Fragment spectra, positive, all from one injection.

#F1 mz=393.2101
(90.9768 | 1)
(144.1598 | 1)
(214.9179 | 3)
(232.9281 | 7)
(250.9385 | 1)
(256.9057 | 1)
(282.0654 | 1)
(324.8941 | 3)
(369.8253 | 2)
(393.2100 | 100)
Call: Tentative composition C16H34NaO9+. This ion alone may not settle the call. CE 15.

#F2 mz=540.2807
(64.9326 | 4)
(178.2251 | 5)
(264.1014 | 4)
(301.2160 | 100) C20H29O2+
(423.0616 | 5)
(423.5128 | 4)
(475.0874 | 4)
(477.2472 | 5)
(501.8403 | 5)
(540.2805 | 10) C27H42NO10+ (precursor)
Call: Likely formula C27H38O10 ([M+NH4]+, ion C27H42NO10+). Class: Prenol lipids. This scan alone may not settle the call. CE 10.

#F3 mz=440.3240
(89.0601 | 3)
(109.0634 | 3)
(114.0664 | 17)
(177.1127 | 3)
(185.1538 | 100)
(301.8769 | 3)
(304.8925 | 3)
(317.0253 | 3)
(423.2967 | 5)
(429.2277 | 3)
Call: Formula candidates: C22H42N5O4+ (60% of fragment height). The first would be C22H41N5O4 as [M+H]+. Assuming C22H42N5O4+: fragments: 423.2967 C22H39N4O4+, 185.1538 C11H21O2+, 114.0664 C4H8N3O+. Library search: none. CE 20.

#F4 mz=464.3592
(89.0597 | 10)
(133.0859 | 15)
(135.1173 | 25) C10H15+
(191.1794 | 17) C14H23+
(195.1231 | 37) C8H19O5+
(239.1491 | 100) C10H23O6+
(251.8990 | 16)
(269.9094 | 11)
(282.9048 | 9)
(417.8404 | 7)
Call: Tentative composition C24H50NO7+. CE 20.

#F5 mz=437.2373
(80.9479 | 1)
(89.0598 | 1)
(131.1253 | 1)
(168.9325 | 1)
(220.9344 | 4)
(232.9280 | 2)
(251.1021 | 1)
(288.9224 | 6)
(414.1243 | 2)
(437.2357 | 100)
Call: Composition C18H38NaO10+; not identified further. This ion alone may not settle the call. CE 20.

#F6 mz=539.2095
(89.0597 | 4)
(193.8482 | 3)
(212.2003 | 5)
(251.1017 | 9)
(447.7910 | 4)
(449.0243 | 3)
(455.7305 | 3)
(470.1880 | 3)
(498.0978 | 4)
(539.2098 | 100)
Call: Composition C24H36NaO12+; not identified further. This ion alone may not settle the call. CE 20.

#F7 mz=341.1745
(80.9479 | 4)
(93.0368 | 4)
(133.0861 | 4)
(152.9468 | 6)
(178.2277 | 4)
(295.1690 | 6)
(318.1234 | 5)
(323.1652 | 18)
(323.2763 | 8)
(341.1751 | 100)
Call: Tentative composition C21H25O4+. This scan alone may not settle the call. CE 20.

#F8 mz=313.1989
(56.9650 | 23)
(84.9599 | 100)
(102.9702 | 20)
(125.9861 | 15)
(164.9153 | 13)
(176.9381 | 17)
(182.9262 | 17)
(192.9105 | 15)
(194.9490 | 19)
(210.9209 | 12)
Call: Formula: undetermined. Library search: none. CE 60.

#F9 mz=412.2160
(118.0323 | 8) C4H8NOS+
(122.0274 | 80) C3H8NO2S+
(130.0502 | 20) C5H8NO3+
(133.1012 | 6) C10H13+
(146.0275 | 13) C5H8NO2S+
(164.0380 | 100) C5H10NO3S+
(189.1642 | 27) C14H21+
(249.1859 | 6) C16H25O2+ (loss of C5H9NO3S)
(371.1905 | 6)
(412.2195 | 10) C21H34NO5S+ (precursor)
Call: Likely formula C21H33NO5S ([M+H]+, ion C21H34NO5S+). Class: Carboxylic acids and derivatives. CE 20.
Candidates for C21H33NO5S [M+H]+, with the chance of each: CCCCCCCC=CC=CC=CC(CC(=O)O)SCC(NC(C)=O)C(=O)O (in silico): 0.10; not listed: 0.90

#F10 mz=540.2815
(85.0428 | 4)
(101.0599 | 4)
(103.8503 | 3)
(173.2077 | 4)
(194.2049 | 4)
(301.2167 | 100) C20H29O2+
(360.8549 | 3)
(441.4692 | 4)
(527.9947 | 3)
Call: Likely formula C27H38O10 ([M+NH4]+, ion C27H42NO10+). Class: Prenol lipids. This scan alone may not settle the call. CE 20.

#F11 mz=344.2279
(74.9307 | 4)
(80.9478 | 5)
(84.9597 | 15)
(87.0439 | 5) C4H7O2+
(89.0598 | 100) C4H9O2+
(133.0855 | 6) C6H13O3+
(172.0051 | 5)
(173.0134 | 35)
(178.2279 | 4)
(213.8964 | 5)
Call: Tentatively heptaethylene glycol, OCCOCCOCCOCCOCCOCCOCCO (C14H30O8, [M+NH4]+). Class: Organooxygen compounds. CE 50.
Candidates for C14H30O8 [M+NH4]+, with the chance of each: heptaethylene glycol, OCCOCCOCCOCCOCCOCCOCCO: 0.69; not listed: 0.31

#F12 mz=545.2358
(154.9146 | 4)
(179.2281 | 4)
(262.7592 | 4)
(323.1991 | 6) C20H28NaO2+
(329.8499 | 3)
(369.2038 | 100) C21H30NaO4+ (loss of C6H8O6)
(388.4392 | 4)
(408.8524 | 5)
(476.1485 | 6)
(545.2361 | 58) C27H38NaO10+ (precursor)
Call: Tentative composition C27H38NaO10+. CE 20.

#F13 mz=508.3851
(80.9478 | 9)
(89.0599 | 17) C4H9O2+
(121.1013 | 10) C9H13+
(133.0860 | 20) C6H13O3+
(135.1171 | 29) C10H15+
(191.1797 | 37) C14H23+
(195.1226 | 12) C8H19O5+
(239.1494 | 32) C10H23O6+
(249.1100 | 8)
(283.1754 | 100) C12H27O7+
Call: Tentative composition C26H54NO8+. CE 20.

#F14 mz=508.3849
(80.9479 | 10)
(89.0598 | 23) C4H9O2+
(133.0863 | 26) C6H13O3+
(135.1172 | 33) C10H15+
(151.0965 | 14) C6H15O4+
(177.1124 | 9) C8H17O4+
(191.1797 | 34) C14H23+
(195.1225 | 18) C8H19O5+
(239.1491 | 43) C10H23O6+
(283.1754 | 100) C12H27O7+
Call: Tentative composition C26H54NO8+. CE 20.

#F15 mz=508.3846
(80.9479 | 10)
(89.0598 | 21) C4H9O2+
(121.1012 | 13) C9H13+
(133.0858 | 20) C6H13O3+
(135.1168 | 31) C10H15+
(151.0964 | 12) C6H15O4+
(191.1794 | 22) C14H23+
(195.1228 | 31) C8H19O5+
(239.1489 | 31) C10H23O6+
(283.1750 | 100) C12H27O7+
Call: Tentative composition C26H54NO8+. CE 20.

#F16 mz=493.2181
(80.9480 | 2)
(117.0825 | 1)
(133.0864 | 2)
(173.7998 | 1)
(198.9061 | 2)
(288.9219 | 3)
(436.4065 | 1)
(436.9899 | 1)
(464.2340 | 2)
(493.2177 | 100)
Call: Low-mass fragments fit 133.0864 C6H13O3+. Commonly read as 133.0864 (polyethylene glycol unit), though other structures fit. Formula: undetermined. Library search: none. CE 20.

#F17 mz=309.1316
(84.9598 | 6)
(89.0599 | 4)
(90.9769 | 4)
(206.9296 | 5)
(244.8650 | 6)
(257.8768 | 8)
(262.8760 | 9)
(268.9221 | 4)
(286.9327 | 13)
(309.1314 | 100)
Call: Low-mass fragments fit 89.0599 C4H9O2+. Commonly read as 89.0599 (polyethylene glycol unit), though other structures fit. Formula: undetermined. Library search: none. CE 25.

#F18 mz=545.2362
(80.9477 | 5)
(89.0596 | 7) C4H9O2+
(90.8989 | 4)
(161.1650 | 4)
(210.2482 | 4)
(217.0327 | 6) C6H10NaO7+
(344.9084 | 4)
(369.2038 | 100) C21H30NaO4+ (loss of C6H8O6)
(542.5520 | 4)
(545.2357 | 47) C27H38NaO10+ (precursor)
Call: Tentative composition C27H38NaO10+. CE 20.

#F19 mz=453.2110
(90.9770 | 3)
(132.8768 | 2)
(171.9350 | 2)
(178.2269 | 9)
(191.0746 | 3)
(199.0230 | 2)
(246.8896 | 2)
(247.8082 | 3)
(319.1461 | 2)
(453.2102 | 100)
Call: Tentative composition C18H38KO10+. This ion alone may not settle the call. CE 20.

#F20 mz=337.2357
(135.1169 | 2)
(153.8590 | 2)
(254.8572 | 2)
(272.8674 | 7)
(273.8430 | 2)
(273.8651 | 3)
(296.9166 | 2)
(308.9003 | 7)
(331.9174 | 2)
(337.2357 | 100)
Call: Composition C18H34NaO4+; not identified further. This scan alone may not settle the call. CE 15.

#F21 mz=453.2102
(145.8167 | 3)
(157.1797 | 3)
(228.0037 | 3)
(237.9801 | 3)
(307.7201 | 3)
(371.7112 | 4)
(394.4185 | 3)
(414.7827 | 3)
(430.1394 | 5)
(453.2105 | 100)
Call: Tentative composition C18H38KO10+. This ion alone may not settle the call. CE 20.

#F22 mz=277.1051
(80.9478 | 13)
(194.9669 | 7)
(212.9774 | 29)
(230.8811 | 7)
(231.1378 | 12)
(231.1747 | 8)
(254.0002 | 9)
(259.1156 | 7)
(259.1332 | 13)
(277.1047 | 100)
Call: Formula: undetermined. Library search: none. CE 20.

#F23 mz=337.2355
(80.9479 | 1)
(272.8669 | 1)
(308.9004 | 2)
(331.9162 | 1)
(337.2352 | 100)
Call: Composition C18H34NaO4+; not identified further. This scan alone may not settle the call. CE 15.

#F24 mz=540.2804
(219.1379 | 2)
(301.2164 | 100) C20H29O2+
Call: Likely formula C27H38O10 ([M+NH4]+, ion C27H42NO10+). Class: Prenol lipids. This scan alone may not settle the call. CE 20.

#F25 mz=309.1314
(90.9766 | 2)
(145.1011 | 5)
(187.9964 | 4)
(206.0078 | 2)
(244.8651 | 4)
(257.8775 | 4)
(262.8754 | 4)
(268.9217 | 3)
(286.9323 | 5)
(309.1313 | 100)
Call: Low-mass fragments fit 145.1011 C11H13+. Formula: undetermined. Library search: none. CE 25.

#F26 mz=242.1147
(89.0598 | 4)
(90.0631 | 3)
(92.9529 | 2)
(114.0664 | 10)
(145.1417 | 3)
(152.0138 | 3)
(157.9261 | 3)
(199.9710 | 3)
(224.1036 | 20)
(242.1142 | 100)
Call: Losses from the precursor: H2O to 224.1036. Low-mass fragments fit 114.0664 C4H8N3O+, 89.0598 C4H9O2+. Commonly read as 89.0598 (polyethylene glycol unit), though other structures fit. Formula: undetermined. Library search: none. CE 20.

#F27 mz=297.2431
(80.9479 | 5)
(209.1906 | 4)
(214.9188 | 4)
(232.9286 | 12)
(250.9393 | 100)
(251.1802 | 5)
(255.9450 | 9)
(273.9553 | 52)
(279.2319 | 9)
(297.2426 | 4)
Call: Tentative composition C18H33O3+. Much of the strong signal is not assigned to this ion. CE 20.

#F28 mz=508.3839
(89.0598 | 11) C4H9O2+
(90.9766 | 13)
(133.0861 | 24) C6H13O3+
(135.1170 | 40) C10H15+
(151.0966 | 10) C6H15O4+
(191.1797 | 34) C14H23+
(195.1230 | 21) C8H19O5+
(220.9347 | 10)
(239.1494 | 24) C10H23O6+
(283.1753 | 100) C12H27O7+
Call: Tentative composition C26H54NO8+. CE 20.

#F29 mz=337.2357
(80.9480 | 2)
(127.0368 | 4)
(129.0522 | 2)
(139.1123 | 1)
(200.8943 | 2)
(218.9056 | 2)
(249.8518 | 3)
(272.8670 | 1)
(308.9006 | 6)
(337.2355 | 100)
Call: Composition C18H34NaO4+; not identified further. This scan alone may not settle the call. CE 25.

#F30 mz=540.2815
(84.0311 | 3)
(89.0597 | 3)
(101.0597 | 4)
(178.2278 | 4)
(301.2166 | 100) C20H29O2+
(341.6847 | 3)
(350.8903 | 3)
(357.3764 | 3)
(358.2425 | 3)
(389.9969 | 3)
Call: Likely formula C27H38O10 ([M+NH4]+, ion C27H42NO10+). Class: Prenol lipids. This scan alone may not settle the call. CE 20.

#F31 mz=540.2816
(101.0598 | 4) C5H9O2+
(178.2253 | 6)
(209.7841 | 3)
(219.1383 | 3)
(301.2164 | 100) C20H29O2+
(327.2010 | 3)
(350.8943 | 5)
(368.8269 | 3)
(410.8162 | 3)
(411.8737 | 3)
Call: Likely formula C27H38O10 ([M+NH4]+, ion C27H42NO10+). Class: Prenol lipids. This scan alone may not settle the call. CE 20.

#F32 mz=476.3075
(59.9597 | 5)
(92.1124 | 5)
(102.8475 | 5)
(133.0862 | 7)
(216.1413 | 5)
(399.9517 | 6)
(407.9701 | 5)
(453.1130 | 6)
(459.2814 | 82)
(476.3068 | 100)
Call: Losses from the precursor: NH3 to 459.2814. Low-mass fragments fit 133.0862 C6H13O3+. Formula: undetermined. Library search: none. CE 10.

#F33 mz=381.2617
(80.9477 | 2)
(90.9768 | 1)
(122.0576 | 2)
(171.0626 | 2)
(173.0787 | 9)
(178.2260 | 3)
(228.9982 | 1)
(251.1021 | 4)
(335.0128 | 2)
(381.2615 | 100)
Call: Tentative composition C20H38NaO5+. This ion alone may not settle the call. CE 20.

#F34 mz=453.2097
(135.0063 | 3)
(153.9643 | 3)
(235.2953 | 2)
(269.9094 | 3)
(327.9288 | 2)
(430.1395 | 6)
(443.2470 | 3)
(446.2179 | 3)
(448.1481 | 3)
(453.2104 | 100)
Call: Tentative composition C18H38KO10+. This ion alone may not settle the call. CE 20.

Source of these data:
Source given for the study: Homo sapiens
Title: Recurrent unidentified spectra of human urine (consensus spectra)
